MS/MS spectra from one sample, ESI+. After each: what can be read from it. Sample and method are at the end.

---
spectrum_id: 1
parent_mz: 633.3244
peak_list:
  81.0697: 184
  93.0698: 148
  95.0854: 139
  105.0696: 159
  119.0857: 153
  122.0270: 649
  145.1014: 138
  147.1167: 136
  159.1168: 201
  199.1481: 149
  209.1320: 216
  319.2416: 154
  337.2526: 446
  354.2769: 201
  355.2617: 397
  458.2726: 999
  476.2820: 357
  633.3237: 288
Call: Ion formula probably C33H46N4NaO7+. Another ion of the same compound would help confirm this. RT 5.2 min.
Peaks:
  81.0697 C6H9+
  93.0698 C7H9+
  95.0854 C7H11+
  105.0696 C8H9+
  119.0857 C9H11+
  145.1014 C11H13+
  147.1167 C11H15+
  159.1168 C12H15+
  199.1481 C15H19+
  209.1320 C16H17+
  319.2416 C24H31+
  337.2526 C24H33O+
  354.2769 C22H37NNaO+
  458.2726 C21H38N4O7+•
  633.3237 C33H46N4NaO7+ precursor

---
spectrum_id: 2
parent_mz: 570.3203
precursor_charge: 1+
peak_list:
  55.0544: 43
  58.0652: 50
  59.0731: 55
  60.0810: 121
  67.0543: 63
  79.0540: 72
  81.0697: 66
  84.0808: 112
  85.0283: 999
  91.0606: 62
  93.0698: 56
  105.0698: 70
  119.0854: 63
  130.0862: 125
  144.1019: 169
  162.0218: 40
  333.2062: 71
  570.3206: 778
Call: Ion formula probably C28H48N3O7S+. Another ion of the same compound would help confirm this. RT 5.1 min.
Peaks:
  55.0544 C4H7+
  58.0652 C3H8N+
  60.0810 C3H10N+
  67.0543 C5H7+
  79.0540 C6H7+
  81.0697 C6H9+
  84.0808 C5H10N+
  85.0283 C4H5O2+
  93.0698 C7H9+
  105.0698 C8H9+
  119.0854 C9H11+
  130.0862 C6H12NO2+
  144.1019 C7H14NO2+
  162.0218 C5H8NO3S+
  333.2062 C20H29O4+
  570.3206 C28H48N3O7S+ precursor

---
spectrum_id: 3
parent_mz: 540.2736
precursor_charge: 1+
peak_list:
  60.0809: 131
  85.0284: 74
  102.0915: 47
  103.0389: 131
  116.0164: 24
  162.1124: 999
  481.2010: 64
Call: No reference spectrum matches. Candidate ion formulas, none certain: C34H38NO5+ (88% of fragment height); C26H42N3O7S+ (97% of fragment height). Assuming C34H38NO5+: main product ions: 481.2010 C31H29O5+, 162.1124 C7H16NO3+, 103.0389 C4H7O3+, 102.0915 C5H12NO+, 85.0284 C4H5O2+, 60.0809 C3H10N+. RT 5.5 min.

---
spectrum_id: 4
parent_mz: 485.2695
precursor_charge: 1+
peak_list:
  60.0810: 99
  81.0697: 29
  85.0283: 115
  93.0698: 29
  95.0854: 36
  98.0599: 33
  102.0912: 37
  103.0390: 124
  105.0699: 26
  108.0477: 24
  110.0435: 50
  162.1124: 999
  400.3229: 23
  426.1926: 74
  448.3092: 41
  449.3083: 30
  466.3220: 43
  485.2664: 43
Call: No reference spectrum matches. No confident formula. By mass alone: 162.1124 C7H16NO3+, 103.0390 C4H7O3+, 85.0283 C4H5O2+, 60.0810 C3H10N+. RT 6.0 min.

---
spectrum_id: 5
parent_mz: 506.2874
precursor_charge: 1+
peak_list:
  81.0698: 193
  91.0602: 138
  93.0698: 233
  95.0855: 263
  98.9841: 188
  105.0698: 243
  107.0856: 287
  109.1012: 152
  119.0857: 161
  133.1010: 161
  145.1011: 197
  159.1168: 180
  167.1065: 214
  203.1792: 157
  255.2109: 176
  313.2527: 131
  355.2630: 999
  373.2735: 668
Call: Ion formula probably C24H45NO8P+. RT 5.1 min.
Peaks:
  81.0698 C6H9+
  93.0698 C7H9+
  95.0855 C7H11+
  98.9841 H4O4P+
  105.0698 C8H9+
  107.0856 C8H11+
  109.1012 C8H13+
  119.0857 C9H11+
  133.1010 C10H13+
  145.1011 C11H13+
  159.1168 C12H15+
  167.1065 C10H15O2+
  203.1792 C15H23+
  255.2109 C19H27+
  313.2527 C22H33O+

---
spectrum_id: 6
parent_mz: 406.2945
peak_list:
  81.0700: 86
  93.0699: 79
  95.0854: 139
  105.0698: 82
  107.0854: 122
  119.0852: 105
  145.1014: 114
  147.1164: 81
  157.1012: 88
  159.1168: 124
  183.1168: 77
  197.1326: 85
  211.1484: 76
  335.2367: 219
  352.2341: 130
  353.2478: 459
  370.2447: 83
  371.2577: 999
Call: Likely formula C24H36O4 ([M+NH4]+, ion C24H40NO4+). Likely class: Steroids and steroid derivatives. RT 5.5 min.
Peaks:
  81.0700 C6H9+
  93.0699 C7H9+
  95.0854 C7H11+
  105.0698 C8H9+
  107.0854 C8H11+
  119.0852 C9H11+
  145.1014 C11H13+
  147.1164 C11H15+
  157.1012 C12H13+
  159.1168 C12H15+
  183.1168 C14H15+
  197.1326 C15H17+
  211.1484 C16H19+
  335.2367 C24H31O+ loss of H9NO3
  353.2478 C24H33O2+ loss of 2 H2O + NH3
  371.2577 C24H35O3+ loss of H2O + NH3
Chance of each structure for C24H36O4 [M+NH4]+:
  3,12-Diketocholanic acid, CC(CCC(=O)O)C1CCC2C3CCC4CC(=O)CCC4(C)C3CC(=O)C12C (0.30)
  3,7-Diketocholanic acid, CC(CCC(=O)O)C1CCC2C3C(=O)CC4CC(=O)CCC4(C)C3CCC12C (0.08)
  not listed (0.62)

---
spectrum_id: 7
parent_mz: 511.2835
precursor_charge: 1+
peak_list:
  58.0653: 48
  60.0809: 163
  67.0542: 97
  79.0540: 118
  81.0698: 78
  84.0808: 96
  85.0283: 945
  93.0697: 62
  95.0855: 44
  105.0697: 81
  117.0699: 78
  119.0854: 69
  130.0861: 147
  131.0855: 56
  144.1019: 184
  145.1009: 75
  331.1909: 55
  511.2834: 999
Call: Ion formula probably C26H43N2O6S+. Another ion of the same compound would help confirm this. RT 5.1 min.
Peaks:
  58.0653 C3H8N+
  60.0809 C3H10N+
  67.0542 C5H7+
  79.0540 C6H7+
  81.0698 C6H9+
  84.0808 C5H10N+
  85.0283 C4H5O2+
  93.0697 C7H9+
  95.0855 C7H11+
  105.0697 C8H9+
  117.0699 C9H9+
  119.0854 C9H11+
  130.0861 C6H12NO2+
  131.0855 C10H11+
  144.1019 C7H14NO2+
  145.1009 C11H13+
  331.1909 C20H27O4+
  511.2834 C26H43N2O6S+ precursor

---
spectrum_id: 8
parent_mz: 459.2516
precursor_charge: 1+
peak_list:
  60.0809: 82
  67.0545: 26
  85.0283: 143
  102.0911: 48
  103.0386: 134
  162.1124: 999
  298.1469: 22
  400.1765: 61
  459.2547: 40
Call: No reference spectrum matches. Candidate ion formulas, none certain: C22H39N2O6S+ (77% of fragment height). By mass alone: 162.1124 C7H16NO3+, 103.0386 C4H7O3+, 85.0283 C4H5O2+, 60.0809 C3H10N+. RT 5.8 min.

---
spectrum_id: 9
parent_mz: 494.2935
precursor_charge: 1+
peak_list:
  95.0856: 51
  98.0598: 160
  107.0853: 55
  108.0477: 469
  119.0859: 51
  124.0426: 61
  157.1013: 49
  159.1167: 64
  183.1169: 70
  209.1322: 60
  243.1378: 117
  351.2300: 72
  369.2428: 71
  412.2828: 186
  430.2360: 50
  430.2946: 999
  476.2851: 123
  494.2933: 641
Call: Likely formula C27H43NO5S ([M+H]+, ion C27H44NO5S+). RT 5.2 min.
Peaks:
  95.0856 C7H11+
  98.0598 C5H8NO+
  107.0853 C8H11+
  108.0477 C3H10NOS+
  119.0859 C9H11+
  124.0426 C3H10NO2S+
  157.1013 C12H13+
  159.1167 C12H15+
  183.1169 C14H15+
  209.1322 C16H17+
  243.1378 C16H19O2+
  369.2428 C24H33O3+
  430.2946 C26H40NO4+ loss of CH4OS
  494.2933 C27H44NO5S+ precursor
Chance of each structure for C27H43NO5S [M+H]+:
  CC(CCC(=O)NCCS(C)=O)C1CCC2C3C(=O)CC4CC(O)CCC4(C)C3CC(=O)C12C (in silico) (0.19)
  not listed (0.81)

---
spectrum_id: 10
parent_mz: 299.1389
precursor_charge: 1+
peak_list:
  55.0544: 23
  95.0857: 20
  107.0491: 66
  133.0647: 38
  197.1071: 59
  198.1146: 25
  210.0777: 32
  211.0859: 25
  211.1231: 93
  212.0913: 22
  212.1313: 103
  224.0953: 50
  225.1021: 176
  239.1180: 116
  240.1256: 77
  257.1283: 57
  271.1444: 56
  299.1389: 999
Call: Likely formula C17H18N2O3 ([M+H]+, ion C17H19N2O3+). RT 5.3 min.
Peaks:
  55.0544 C4H7+
  95.0857 C7H11+
  107.0491 C7H7O+
  133.0647 C9H9O+
  197.1071 C13H13N2+
  198.1146 C13H14N2+•
  210.0777 C13H10N2O+•
  211.0859 C13H11N2O+ loss of C4H8O2
  211.1231 C14H15N2+ loss of C3H4O3
  212.1313 C14H16N2+•
  224.0953 C14H12N2O+•
  225.1021 C14H13N2O+ loss of C3H6O2
  239.1180 C15H15N2O+ loss of C2H4O2
  240.1256 C15H16N2O+•
  257.1283 C15H17N2O2+ loss of C2H2O
  271.1444 C16H19N2O2+ loss of CO
  299.1389 C17H19N2O3+ precursor

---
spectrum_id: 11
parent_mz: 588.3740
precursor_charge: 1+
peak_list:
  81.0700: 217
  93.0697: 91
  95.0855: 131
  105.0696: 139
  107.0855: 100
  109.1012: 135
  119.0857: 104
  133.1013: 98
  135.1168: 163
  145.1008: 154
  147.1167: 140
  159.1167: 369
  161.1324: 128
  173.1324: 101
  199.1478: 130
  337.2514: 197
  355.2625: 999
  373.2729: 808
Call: Ion formula C30H54NO10+; adduct and structure open. Likely class: Steroids and steroid derivatives. RT 5.2 min.
Peaks:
  81.0700 C6H9+
  93.0697 C7H9+
  95.0855 C7H11+
  105.0696 C8H9+
  107.0855 C8H11+
  109.1012 C8H13+
  119.0857 C9H11+
  133.1013 C10H13+
  135.1168 C10H15+
  145.1008 C11H13+
  147.1167 C11H15+
  159.1167 C12H15+
  161.1324 C12H17+
  173.1324 C13H17+
  199.1478 C15H19+

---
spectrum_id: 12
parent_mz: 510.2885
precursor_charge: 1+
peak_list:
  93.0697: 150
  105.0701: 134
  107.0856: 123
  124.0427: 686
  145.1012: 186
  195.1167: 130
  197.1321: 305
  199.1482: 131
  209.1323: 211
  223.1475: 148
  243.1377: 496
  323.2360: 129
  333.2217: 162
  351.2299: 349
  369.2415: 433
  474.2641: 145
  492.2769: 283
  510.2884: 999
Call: Ion formula probably C27H44NO6S+. RT 5.4 min.
Peaks:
  93.0697 C7H9+
  105.0701 C8H9+
  107.0856 C8H11+
  124.0427 C3H10NO2S+
  145.1012 C11H13+
  195.1167 C15H15+
  197.1321 C15H17+
  199.1482 C15H19+
  209.1323 C16H17+
  223.1475 C17H19+
  243.1377 C16H19O2+
  323.2360 C23H31O+
  333.2217 C24H29O+
  369.2415 C24H33O3+
  492.2769 C27H42NO5S+ loss of H2O
  510.2884 C27H44NO6S+ precursor

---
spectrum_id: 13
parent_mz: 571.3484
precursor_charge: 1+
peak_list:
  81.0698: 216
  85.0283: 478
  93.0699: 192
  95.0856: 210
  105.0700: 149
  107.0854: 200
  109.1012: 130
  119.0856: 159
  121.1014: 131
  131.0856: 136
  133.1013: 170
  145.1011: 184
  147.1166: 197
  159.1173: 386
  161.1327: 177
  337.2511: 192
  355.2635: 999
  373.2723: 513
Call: Likely formula C30H50O10 ([M+H]+, ion C30H51O10+). Likely class: Steroids and steroid derivatives. RT 5.2 min.
Peaks:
  81.0698 C6H9+
  85.0283 C4H5O2+
  93.0699 C7H9+
  95.0856 C7H11+
  105.0700 C8H9+
  107.0854 C8H11+
  109.1012 C8H13+
  119.0856 C9H11+
  121.1014 C9H13+
  131.0856 C10H11+
  133.1013 C10H13+
  145.1011 C11H13+
  147.1166 C11H15+
  159.1173 C12H15+
  161.1327 C12H17+
  373.2723 C24H37O3+
Chance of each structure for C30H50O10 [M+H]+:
  CC(CCC(=O)O)C1CCC2C3C(O)C(O)C4CC(OC5OC(CO)C(O)C(O)C5O)CCC4(C)C3CCC12C (0.10)
  CC(CCC(=O)O)C1CCC2C3C(O)C(OC4OC(CO)C(O)C(O)C4O)C4CC(O)CCC4(C)C3CCC12C (in silico) (0.06)
  not listed (0.84)

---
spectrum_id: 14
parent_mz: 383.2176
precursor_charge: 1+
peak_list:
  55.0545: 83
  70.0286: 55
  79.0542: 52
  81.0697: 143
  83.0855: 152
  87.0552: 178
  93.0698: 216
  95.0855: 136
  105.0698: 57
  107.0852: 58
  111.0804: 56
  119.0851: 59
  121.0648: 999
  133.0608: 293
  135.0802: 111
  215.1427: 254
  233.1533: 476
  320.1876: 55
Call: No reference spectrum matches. Candidate ion formulas, none certain: C19H31N2O6+ (97% of fragment height). Assuming C19H31N2O6+: fragment formulas: 233.1533 C15H21O2+, 215.1427 C15H19O+, 135.0802 C9H11O+, 133.0608 C4H9N2O3+, 121.0648 C8H9O+, 119.0851 C9H11+, 111.0804 C7H11O+, 107.0852 C8H11+, 105.0698 C8H9+, 95.0855 C7H11+, 93.0698 C7H9+, 87.0552 C3H7N2O+, 83.0855 C6H11+, 81.0697 C6H9+, 79.0542 C6H7+, 70.0286 C3H4NO+, 55.0545 C4H7+. RT 5.3 min.

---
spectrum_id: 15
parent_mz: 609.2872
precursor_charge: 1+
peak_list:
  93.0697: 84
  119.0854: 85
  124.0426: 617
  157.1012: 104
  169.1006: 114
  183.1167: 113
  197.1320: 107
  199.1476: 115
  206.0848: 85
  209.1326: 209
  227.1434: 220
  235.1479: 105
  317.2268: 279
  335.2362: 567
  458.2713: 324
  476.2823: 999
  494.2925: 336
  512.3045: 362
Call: Likely formula C27H45NO9S2 ([M+NH4]+, ion C27H49N2O9S2+). RT 5.2 min.
Peaks:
  93.0697 C7H9+
  119.0854 C9H11+
  124.0426 C3H10NO2S+
  157.1012 C12H13+
  169.1006 C13H13+
  183.1167 C14H15+
  197.1320 C15H17+
  199.1476 C15H19+
  206.0848 C8H16NO3S+
  227.1434 C16H19O+
  317.2268 C24H29+
  512.3045 C27H46NO6S+ loss of H3NO3S
Chance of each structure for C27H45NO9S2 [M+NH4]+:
  CC(CCC(=O)NCCS(C)(=O)=O)C1CCC2C3C(=O)CC4CC(OS(=O)(=O)O)CCC4(C)C3CC(O)C12C (in silico) (0.15)
  not listed (0.85)

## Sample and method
Organism or sample type: Mus musculus
Acquired on: Q Exactive
Material: feces
Genotype: Baat knockout
Extract: 70% methanol
Data set: BAAT knockout mouse metabolome
Keywords: Mouse, bile acid, BAAT
